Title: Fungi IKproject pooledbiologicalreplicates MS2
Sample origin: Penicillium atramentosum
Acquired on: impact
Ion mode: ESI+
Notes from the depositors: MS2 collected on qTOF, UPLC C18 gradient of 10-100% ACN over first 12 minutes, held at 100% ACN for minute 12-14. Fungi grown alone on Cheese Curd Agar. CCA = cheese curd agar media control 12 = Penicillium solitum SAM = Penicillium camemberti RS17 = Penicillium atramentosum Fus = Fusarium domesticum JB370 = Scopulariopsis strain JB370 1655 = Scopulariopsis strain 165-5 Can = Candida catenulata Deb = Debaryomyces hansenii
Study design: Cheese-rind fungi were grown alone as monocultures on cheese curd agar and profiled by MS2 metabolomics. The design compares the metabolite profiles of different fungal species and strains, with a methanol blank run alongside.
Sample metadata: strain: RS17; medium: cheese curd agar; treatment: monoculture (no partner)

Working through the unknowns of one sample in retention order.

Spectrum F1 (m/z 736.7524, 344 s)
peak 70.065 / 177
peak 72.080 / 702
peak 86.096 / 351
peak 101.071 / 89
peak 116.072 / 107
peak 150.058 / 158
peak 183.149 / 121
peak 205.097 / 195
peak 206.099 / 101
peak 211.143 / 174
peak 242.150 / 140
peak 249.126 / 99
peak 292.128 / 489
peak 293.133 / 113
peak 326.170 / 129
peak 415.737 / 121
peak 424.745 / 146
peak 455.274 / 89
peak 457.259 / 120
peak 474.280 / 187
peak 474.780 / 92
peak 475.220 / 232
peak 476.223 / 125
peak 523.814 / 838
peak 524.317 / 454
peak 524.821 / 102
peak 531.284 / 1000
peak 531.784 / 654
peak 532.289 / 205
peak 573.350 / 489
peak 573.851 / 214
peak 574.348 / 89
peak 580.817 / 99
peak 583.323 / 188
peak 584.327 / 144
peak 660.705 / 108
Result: Low-mass fragments fit 116.072 C5H10NO2+, 101.071 C4H9N2O+, 86.096 C5H12N+, 72.080 C4H10N+, 70.065 C4H8N+. Possible markers: 86.096 (leucine or isoleucine immonium), 70.065 (proline immonium). No formula scored well. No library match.

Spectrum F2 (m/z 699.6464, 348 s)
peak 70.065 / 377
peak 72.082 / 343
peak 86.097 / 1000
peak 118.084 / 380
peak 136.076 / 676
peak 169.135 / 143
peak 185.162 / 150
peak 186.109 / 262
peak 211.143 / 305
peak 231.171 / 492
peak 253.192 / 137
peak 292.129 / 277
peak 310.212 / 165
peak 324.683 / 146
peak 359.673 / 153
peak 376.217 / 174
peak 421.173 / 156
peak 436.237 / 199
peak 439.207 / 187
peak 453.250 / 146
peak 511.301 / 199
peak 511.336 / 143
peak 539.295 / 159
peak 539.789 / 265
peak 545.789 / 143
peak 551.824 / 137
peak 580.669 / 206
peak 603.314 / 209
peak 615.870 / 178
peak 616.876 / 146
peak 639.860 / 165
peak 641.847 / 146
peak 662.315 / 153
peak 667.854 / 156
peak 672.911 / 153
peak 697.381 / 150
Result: Low-mass fragments fit 169.135 C9H17N2O+, 86.097 C5H12N+, 72.082 C4H10N+, 70.065 C4H8N+. Possible markers: 86.097 (leucine or isoleucine immonium), 70.065 (proline immonium). No formula scored well. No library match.

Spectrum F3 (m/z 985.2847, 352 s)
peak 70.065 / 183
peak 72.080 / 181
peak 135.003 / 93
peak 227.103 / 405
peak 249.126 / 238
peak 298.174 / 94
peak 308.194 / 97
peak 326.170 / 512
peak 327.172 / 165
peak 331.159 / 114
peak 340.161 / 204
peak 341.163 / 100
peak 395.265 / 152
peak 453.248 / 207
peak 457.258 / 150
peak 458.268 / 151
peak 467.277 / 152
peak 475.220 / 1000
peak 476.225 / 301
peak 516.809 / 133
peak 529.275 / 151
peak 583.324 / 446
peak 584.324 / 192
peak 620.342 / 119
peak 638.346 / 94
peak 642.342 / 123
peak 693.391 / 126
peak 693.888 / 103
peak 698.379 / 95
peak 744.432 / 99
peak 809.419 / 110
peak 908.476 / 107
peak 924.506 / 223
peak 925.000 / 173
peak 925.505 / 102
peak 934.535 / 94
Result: Low-mass fragments fit 72.080 C4H10N+, 70.065 C4H8N+. Possible markers: 70.065 (proline immonium). No formula scored well. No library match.

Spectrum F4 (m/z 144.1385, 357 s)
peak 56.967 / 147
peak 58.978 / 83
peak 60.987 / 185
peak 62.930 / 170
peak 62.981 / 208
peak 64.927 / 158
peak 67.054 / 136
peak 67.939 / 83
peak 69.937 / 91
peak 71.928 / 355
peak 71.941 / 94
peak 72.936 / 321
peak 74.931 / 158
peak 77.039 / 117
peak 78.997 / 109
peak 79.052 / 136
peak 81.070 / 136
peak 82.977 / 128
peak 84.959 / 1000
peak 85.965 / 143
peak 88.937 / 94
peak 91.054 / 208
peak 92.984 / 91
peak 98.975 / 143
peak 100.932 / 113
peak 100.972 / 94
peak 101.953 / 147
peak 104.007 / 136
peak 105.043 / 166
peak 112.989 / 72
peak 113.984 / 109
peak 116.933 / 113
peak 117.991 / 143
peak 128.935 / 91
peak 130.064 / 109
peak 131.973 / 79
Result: Composition C8H18NO+; not identified further. Much of the strong signal is not assigned to this ion.

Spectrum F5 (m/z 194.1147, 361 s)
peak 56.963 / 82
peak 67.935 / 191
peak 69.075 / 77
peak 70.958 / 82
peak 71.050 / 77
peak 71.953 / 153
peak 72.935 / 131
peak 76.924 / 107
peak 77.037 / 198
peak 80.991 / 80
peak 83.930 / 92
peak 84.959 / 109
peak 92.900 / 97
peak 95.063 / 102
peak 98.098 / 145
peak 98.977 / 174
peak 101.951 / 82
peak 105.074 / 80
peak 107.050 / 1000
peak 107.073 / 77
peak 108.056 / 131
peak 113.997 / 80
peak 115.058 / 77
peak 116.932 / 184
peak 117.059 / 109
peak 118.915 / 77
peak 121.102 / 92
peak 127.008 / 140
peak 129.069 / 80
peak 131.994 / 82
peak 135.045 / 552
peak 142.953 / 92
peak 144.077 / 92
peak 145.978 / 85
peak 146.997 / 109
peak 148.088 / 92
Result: Low-mass fragments fit 121.102 C9H13+, 98.098 C6H12N+. No formula scored well. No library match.

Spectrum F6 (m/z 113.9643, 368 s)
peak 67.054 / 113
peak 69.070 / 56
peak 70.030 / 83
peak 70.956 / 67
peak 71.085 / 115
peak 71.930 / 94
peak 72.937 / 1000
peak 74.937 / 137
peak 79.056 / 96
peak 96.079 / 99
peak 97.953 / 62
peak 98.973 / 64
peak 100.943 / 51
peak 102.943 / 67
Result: No formula scored well. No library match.

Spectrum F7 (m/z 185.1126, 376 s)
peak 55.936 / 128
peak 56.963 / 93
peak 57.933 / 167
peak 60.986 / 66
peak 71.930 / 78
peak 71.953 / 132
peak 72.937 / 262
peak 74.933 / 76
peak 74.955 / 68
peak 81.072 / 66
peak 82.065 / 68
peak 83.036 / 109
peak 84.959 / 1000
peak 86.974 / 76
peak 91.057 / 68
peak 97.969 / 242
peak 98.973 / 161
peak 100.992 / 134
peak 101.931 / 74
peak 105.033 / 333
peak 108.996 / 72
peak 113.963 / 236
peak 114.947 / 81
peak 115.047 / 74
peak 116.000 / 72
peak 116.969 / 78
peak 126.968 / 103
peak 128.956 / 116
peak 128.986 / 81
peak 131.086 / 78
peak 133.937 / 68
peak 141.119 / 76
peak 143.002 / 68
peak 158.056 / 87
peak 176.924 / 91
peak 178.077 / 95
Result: Low-mass fragments fit 82.065 C5H8N+. No formula scored well. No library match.

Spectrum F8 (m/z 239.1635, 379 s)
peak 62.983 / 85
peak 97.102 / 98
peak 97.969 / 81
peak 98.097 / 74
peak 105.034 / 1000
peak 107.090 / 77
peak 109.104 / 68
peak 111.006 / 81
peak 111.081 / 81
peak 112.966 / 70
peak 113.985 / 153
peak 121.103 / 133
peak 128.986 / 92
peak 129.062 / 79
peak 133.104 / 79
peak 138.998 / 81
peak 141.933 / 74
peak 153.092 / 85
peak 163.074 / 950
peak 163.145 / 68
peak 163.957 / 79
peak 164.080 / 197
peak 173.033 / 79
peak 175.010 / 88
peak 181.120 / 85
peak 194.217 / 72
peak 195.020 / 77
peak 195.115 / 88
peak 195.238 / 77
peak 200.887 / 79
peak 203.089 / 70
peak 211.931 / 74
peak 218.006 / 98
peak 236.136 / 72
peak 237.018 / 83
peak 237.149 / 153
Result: Best ion formula, uncertain: C14H23O3+. The call may need more than this one scan. Much of the strong signal is not assigned to this ion.

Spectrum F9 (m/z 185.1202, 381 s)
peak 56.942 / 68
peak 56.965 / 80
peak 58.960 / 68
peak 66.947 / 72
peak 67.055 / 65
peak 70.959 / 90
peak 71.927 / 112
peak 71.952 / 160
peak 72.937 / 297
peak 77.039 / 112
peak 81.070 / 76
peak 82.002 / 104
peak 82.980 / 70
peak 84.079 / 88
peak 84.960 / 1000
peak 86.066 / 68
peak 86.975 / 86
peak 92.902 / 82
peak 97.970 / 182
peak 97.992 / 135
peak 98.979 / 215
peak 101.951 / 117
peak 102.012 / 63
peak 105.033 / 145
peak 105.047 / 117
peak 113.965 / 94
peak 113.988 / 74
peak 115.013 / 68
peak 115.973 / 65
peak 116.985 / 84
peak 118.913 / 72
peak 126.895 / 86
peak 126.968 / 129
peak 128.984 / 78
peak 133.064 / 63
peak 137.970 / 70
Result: Low-mass fragments fit 67.055 C5H7+. No formula scored well. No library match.

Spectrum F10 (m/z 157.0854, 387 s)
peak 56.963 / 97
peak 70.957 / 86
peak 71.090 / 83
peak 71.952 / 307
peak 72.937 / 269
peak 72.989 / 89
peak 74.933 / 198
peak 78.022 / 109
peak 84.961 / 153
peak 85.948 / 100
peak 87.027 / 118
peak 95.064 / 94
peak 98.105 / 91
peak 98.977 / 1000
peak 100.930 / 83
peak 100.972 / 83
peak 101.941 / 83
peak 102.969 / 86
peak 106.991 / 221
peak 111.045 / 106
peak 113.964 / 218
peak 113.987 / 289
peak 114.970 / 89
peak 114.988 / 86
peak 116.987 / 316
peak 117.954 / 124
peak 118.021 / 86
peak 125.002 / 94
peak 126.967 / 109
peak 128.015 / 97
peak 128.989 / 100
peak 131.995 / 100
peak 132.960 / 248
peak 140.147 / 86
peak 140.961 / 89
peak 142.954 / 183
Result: Low-mass fragments fit 111.045 C6H7O2+. No formula scored well. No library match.

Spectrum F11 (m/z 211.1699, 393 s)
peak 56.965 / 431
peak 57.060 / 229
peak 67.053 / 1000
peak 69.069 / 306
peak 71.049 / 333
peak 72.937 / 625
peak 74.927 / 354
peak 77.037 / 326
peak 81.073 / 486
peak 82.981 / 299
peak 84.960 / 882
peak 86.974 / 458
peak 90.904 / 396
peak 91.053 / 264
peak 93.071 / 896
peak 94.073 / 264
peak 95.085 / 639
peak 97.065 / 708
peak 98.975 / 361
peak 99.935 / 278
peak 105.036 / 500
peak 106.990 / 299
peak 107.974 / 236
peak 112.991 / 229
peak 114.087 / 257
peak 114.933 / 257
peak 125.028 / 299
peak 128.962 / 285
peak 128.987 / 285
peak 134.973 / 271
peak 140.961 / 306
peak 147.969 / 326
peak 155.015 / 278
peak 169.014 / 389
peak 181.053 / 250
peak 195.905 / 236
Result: Low-mass fragments fit 93.071 C7H9+, 69.069 C5H9+. No formula scored well. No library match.

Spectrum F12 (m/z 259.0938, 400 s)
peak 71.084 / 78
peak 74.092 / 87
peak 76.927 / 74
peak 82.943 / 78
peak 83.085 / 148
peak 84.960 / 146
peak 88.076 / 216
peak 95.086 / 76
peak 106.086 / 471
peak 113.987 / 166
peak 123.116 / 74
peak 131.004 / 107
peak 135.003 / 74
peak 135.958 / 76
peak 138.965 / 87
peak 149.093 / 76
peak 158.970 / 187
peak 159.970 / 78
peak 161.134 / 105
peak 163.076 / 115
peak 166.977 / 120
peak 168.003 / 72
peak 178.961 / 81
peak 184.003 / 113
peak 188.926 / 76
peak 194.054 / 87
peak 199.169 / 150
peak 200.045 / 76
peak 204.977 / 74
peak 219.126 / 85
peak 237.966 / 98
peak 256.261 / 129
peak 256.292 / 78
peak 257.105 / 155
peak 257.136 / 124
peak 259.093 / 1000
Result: Low-mass fragments fit 106.086 C4H12NO2+, 95.086 C7H11+, 88.076 C4H10NO+, 83.085 C6H11+. No formula scored well. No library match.

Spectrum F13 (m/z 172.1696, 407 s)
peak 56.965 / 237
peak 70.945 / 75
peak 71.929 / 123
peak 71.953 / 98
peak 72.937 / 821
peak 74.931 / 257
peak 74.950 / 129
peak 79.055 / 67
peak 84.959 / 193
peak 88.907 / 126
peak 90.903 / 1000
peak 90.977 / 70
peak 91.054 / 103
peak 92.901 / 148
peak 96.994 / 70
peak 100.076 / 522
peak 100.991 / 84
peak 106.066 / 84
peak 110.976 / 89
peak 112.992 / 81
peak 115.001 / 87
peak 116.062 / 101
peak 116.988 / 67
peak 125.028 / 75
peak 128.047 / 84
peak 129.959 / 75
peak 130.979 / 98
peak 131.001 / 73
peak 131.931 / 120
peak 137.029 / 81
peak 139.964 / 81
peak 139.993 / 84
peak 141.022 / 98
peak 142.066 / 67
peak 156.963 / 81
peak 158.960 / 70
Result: Best ion formula, uncertain: C10H22NO+. Much of the strong signal is not assigned to this ion.

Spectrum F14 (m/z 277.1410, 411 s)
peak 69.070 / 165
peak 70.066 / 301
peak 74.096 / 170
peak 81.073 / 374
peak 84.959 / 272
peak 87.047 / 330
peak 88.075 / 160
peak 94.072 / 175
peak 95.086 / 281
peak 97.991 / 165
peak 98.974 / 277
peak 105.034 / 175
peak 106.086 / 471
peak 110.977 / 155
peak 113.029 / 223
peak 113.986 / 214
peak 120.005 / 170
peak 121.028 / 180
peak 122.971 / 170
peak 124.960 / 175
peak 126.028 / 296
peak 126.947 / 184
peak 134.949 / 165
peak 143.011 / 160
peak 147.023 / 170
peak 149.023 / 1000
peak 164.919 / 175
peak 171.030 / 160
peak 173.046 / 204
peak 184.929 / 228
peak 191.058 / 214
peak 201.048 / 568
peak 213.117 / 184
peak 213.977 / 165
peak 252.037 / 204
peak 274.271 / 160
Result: Low-mass fragments fit 106.086 C4H12NO2+, 95.086 C7H11+, 88.075 C4H10NO+, 74.096 C4H12N+, 70.066 C4H8N+, 69.070 C5H9+. Possible markers: 70.066 (proline immonium). No formula scored well. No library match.

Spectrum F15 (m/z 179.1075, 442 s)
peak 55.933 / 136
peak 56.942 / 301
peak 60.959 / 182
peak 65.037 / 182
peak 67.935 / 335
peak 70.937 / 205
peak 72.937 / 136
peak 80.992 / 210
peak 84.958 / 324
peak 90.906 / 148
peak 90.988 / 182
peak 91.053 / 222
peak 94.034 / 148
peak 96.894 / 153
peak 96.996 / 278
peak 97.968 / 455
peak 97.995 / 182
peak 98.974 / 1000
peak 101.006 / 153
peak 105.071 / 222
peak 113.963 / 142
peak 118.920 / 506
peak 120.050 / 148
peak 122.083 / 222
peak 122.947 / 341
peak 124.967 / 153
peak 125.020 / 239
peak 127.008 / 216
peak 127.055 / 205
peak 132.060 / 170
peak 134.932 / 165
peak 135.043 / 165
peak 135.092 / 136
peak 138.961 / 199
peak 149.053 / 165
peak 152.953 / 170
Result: Low-mass fragments fit 105.071 C8H9+. No formula scored well. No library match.

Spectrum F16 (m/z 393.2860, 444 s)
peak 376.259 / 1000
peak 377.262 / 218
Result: Best ion formula, uncertain: C21H37N4O3+.
Peak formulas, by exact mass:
376.259: C21H34N3O3+ (loss of NH3)
Possible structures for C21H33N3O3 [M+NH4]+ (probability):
46% CC(C)(C)C(=O)Nc1cc(NC(=O)C(C)(C)C)cc(NC(=O)C(C)(C)C)c1
54% something else
